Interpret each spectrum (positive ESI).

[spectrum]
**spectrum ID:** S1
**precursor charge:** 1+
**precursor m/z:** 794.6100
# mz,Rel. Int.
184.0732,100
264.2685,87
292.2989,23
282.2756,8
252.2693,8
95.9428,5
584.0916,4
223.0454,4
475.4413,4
Ion C46H85NO7P+, likely [M+H]+ of C46H84NO7P; structure open. Likely class: Glycerophospholipids. (p = 0.81). Retention time: 58.4 min.
Assigned peaks: 184.0732 C5H15NO4P+; 252.2693 C17H34N+; 264.2685 C18H34N+; 292.2989 C20H38N+

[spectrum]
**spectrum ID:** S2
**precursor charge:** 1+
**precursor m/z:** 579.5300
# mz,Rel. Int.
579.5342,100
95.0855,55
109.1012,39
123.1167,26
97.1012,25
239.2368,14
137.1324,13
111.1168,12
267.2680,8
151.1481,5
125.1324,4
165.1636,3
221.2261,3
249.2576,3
Tentative composition C37H71O4+. Retention time: 57.1 min.
Assigned peaks: 95.0855 C7H11+; 97.1012 C7H13+; 109.1012 C8H13+; 111.1168 C8H15+; 123.1167 C9H15+; 125.1324 C9H17+; 137.1324 C10H17+; 151.1481 C11H19+; 165.1636 C12H21+; 221.2261 C16H29+; 239.2368 C16H31O+; 249.2576 C18H33+; 267.2680 C18H35O+; 579.5342 C37H71O4+ precursor

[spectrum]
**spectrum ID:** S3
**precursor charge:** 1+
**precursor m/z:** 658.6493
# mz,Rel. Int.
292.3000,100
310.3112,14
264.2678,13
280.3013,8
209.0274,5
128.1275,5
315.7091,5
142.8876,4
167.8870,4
Tentative composition C44H84NO2+. This scan alone may not settle the call. (p = 0.79). Retention time: 60.1 min.
Assigned peaks: 264.2678 C18H34N+; 292.3000 C20H38N+; 310.3112 C20H40NO+

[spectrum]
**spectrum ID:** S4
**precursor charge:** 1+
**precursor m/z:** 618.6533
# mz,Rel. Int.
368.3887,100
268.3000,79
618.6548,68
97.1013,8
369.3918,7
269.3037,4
Ion C42H84NO+, likely [M+H]+ of C42H83NO; structure open. (p = 0.72). Retention time: 62.8 min.
Assigned peaks: 97.1013 C7H13+; 268.3000 C18H38N+; 368.3887 C24H50NO+; 618.6548 C42H84NO+ precursor
Structure candidates for C42H83NO [M+H]+, most likely first: N-[(Z)-octadec-9-enyl]tetracosanamide, CCCCCCCCC=CCCCCCCCCNC(=O)CCCCCCCCCCCCCCCCCCCCCCC 50%; not listed 50%

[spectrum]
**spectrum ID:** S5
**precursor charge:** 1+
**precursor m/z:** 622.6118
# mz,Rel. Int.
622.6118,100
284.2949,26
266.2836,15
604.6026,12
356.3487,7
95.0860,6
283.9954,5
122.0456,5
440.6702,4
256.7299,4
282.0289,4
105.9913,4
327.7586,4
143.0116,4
A weak lead: Cer 40:1;O2, C40H79NO3, [M+H]+. This scan alone may not settle the call. (p = 0.67). Retention time: 58.1 min.
Assigned peaks: 95.0860 C7H11+; 266.2836 C18H36N+; 284.2949 C18H38NO+; 604.6026 C40H78NO2+ loss of H2O; 622.6118 C40H80NO3+ precursor

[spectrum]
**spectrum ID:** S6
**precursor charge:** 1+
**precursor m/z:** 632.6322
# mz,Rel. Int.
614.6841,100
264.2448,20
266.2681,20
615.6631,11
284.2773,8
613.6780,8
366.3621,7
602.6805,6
Ion formula C42H82NO2+; adduct and structure open. This scan alone may not settle the call. Retention time: 58.3 min.

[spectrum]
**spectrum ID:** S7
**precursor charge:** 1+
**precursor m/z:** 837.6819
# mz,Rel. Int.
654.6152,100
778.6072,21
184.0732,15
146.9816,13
Probably SM 42:1;O2, C47H95N2O6P, as [M+Na]+. (p = 0.81). Retention time: 58.8 min.
Assigned peaks: 146.9816 C2H5NaO4P+; 778.6072 C44H86NNaO6P+ loss of C3H9N

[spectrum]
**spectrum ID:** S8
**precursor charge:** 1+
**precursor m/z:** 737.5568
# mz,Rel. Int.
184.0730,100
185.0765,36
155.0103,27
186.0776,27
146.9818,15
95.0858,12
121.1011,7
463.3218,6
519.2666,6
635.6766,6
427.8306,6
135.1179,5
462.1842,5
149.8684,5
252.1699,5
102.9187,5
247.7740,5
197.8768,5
Fragments with one fitting formula: 121.1011 C9H13+, 95.0858 C7H11+. Retention time: 63.2 min.

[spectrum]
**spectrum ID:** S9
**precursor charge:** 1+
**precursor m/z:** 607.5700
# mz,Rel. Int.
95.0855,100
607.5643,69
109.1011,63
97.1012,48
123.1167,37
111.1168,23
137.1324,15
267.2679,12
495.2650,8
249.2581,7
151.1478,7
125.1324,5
Fragments with one fitting formula: 151.1478 C11H19+, 137.1324 C10H17+, 125.1324 C9H17+, 123.1167 C9H15+, 111.1168 C8H15+, 109.1011 C8H13+, 97.1012 C7H13+, 95.0855 C7H11+. Retention time: 60.2 min.

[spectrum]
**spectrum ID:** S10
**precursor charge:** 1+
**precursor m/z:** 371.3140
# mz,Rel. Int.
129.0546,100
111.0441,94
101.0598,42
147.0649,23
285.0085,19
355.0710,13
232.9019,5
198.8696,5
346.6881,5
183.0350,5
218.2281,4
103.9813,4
[M+H]+ of C22H42O4, probably Di(2-ethylhexyl) adipate, CCCCC(CC)COC(=O)CCCCC(=O)OCC(CC)CCCC. Likely class: Fatty Acyls. (p = 0.75). Retention time: 60.4 min.
Assigned peaks: 101.0598 C5H9O2+; 111.0441 C6H7O2+; 129.0546 C6H9O3+; 147.0649 C6H11O4+
Structure candidates for C22H42O4 [M+H]+, most likely first: Di(2-ethylhexyl) adipate, CCCCC(CC)COC(=O)CCCCC(=O)OCC(CC)CCCC 75%; Dioctyl adipate, CCCCCCCCOC(=O)CCCCC(=O)OCCCCCCCC 7%; not listed 18%

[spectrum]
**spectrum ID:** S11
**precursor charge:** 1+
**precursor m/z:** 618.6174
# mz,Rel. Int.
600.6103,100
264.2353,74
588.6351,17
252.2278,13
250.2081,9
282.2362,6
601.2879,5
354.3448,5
Tentative composition C41H80NO2+. Some main peaks are unassigned, so the spectrum may be mixed. Retention time: 59.5 min.

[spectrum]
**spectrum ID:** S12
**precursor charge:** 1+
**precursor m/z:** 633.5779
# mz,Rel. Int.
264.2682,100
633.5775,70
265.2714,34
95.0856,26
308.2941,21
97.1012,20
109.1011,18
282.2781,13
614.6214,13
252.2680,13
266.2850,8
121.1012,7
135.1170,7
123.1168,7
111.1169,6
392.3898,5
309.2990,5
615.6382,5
Tentative composition C39H78NaO4+. This ion alone may not settle the call. Some main peaks are unassigned, so the spectrum may be mixed. Retention time: 62.7 min.

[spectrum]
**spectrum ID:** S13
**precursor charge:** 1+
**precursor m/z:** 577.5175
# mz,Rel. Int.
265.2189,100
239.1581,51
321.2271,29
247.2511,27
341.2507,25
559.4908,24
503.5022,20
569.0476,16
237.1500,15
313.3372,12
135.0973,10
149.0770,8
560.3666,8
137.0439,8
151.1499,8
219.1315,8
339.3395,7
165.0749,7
Ion formula C37H69O4+; adduct and structure open. This scan alone may not settle the call. Some main peaks are unassigned, so the spectrum may be mixed. Retention time: 60.5 min.

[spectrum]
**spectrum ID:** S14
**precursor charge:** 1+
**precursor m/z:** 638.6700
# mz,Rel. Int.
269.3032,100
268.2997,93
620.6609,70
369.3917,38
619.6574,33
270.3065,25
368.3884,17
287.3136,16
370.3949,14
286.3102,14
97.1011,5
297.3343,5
Reads as inorganic or metal-containing ion. This scan alone may not settle the call. (p = 0.67). Retention time: 63.0 min.

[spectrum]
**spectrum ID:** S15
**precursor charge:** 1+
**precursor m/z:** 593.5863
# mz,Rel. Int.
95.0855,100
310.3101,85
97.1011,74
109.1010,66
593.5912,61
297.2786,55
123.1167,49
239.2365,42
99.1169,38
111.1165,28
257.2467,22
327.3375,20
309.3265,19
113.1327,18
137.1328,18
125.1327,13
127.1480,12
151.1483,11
Fragments with one fitting formula: 151.1483 C11H19+, 137.1328 C10H17+, 127.1480 C9H19+, 125.1327 C9H17+, 123.1167 C9H15+, 113.1327 C8H17+, 111.1165 C8H15+, 109.1010 C8H13+, 99.1169 C7H15+, 97.1011 C7H13+, 95.0855 C7H11+. Retention time: 62.4 min.

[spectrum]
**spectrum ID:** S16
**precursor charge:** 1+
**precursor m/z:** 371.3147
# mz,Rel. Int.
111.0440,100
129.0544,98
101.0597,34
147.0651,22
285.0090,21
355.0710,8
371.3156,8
[M+H]+ of C22H42O4, probably Di(2-ethylhexyl) adipate, CCCCC(CC)COC(=O)CCCCC(=O)OCC(CC)CCCC. Likely class: Fatty Acyls. (p = 0.75). Retention time: 58.7 min.
Assigned peaks: 101.0597 C5H9O2+; 111.0440 C6H7O2+; 129.0544 C6H9O3+; 147.0651 C6H11O4+; 371.3156 C22H43O4+ precursor
Structure candidates for C22H42O4 [M+H]+, most likely first: Di(2-ethylhexyl) adipate, CCCCC(CC)COC(=O)CCCCC(=O)OCC(CC)CCCC 75%; Dioctyl adipate, CCCCCCCCOC(=O)CCCCC(=O)OCCCCCCCC 7%; not listed 18%

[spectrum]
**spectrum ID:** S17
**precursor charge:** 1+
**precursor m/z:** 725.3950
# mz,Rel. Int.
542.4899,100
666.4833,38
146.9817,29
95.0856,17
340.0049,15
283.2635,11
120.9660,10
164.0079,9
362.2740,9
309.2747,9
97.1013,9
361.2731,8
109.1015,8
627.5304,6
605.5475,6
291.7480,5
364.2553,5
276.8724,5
Fragments with one fitting formula: 109.1015 C8H13+, 97.1013 C7H13+, 95.0856 C7H11+. Retention time: 62.2 min.

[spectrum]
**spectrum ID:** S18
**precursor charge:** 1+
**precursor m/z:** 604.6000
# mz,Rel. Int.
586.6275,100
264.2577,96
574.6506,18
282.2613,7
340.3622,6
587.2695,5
Tentative composition C40H78NO2+. This scan alone may not settle the call. Some main peaks are unassigned, so the spectrum may be mixed. Retention time: 58.0 min.

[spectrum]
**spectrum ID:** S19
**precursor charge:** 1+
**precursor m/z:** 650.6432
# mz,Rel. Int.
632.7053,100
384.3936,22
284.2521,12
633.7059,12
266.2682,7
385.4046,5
Tentative composition C42H84NO3+. Retention time: 60.5 min.

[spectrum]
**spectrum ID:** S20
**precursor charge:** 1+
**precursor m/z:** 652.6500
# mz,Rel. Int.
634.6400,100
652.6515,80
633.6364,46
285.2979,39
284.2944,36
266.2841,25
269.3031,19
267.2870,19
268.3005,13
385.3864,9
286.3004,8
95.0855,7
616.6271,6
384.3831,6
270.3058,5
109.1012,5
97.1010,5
Tentative composition C42H84NO3+. What was isolated is the M+2 isotope of that ion. Retention time: 58.5 min.

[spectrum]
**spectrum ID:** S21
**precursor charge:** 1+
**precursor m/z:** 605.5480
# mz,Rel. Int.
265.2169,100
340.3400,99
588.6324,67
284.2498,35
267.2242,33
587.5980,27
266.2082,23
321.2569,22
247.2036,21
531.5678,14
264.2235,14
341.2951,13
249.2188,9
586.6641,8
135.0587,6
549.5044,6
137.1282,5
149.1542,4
Tentative composition C39H73O4+. Retention time: 59.1 min.

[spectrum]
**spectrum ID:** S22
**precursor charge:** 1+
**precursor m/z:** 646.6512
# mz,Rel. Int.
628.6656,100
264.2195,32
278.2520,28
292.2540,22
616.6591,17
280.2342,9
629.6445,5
Tentative composition C43H84NO2+. This scan alone may not settle the call. Some main peaks are unassigned, so the spectrum may be mixed. Retention time: 62.0 min.

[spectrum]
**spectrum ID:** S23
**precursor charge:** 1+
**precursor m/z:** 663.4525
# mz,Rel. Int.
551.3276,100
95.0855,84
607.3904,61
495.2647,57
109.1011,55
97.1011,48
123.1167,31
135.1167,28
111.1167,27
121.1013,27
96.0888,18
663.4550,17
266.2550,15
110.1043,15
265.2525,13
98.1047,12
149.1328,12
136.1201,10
Ion C42H64O4P+, likely [M+H]+ of C42H63O4P; structure open. This scan alone may not settle the call. (p = 0.89). Retention time: 58.0 min.
Assigned peaks: 95.0855 C7H11+; 97.1011 C7H13+; 109.1011 C8H13+; 111.1167 C8H15+; 121.1013 C9H13+; 123.1167 C9H15+; 135.1167 C10H15+; 149.1328 C11H17+; 265.2525 C18H33O+; 495.2647 C30H40O4P+; 551.3276 C34H48O4P+; 607.3904 C38H56O4P+ loss of C4H8; 663.4550 C42H64O4P+ precursor
Structure candidates for C42H63O4P [M+H]+, most likely first: Tris(2,4-di-tert-butylphenyl)phosphate, CC(C)(C)c1ccc(OP(=O)(Oc2ccc(C(C)(C)C)cc2C(C)(C)C)Oc2ccc(C(C)(C)C)cc2C(C)(C)C)c(C(C)(C)C)c1 10%; not listed 90%

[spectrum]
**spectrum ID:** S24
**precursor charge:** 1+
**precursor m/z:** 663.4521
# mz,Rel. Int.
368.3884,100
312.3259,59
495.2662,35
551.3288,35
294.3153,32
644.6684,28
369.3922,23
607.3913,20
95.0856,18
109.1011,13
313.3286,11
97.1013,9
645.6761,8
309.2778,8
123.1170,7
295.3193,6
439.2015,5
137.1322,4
Ion C42H64O4P+, likely [M+H]+ of C42H63O4P; structure open. Retention time: 61.6 min.

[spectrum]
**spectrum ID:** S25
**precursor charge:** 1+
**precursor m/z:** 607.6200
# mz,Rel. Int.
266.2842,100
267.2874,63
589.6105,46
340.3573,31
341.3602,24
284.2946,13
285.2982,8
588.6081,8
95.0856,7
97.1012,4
Tentative composition C40H80NO2+. What was isolated is the M+1 isotope of that ion. (p = 0.68). Retention time: 57.9 min.

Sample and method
Source: Homo sapiens
MS platform: LTQ Orbitrap Velos
Preparation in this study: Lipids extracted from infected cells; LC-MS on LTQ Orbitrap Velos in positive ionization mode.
This injection: method: lipidomics, positive ionization, LTQ Orbitrap Velos; dose: MOI 5; time: 48 h post-infection; treatment: icSARS-CoV delta ORF6 mutant infection; material: cells; strain: 2B4
Data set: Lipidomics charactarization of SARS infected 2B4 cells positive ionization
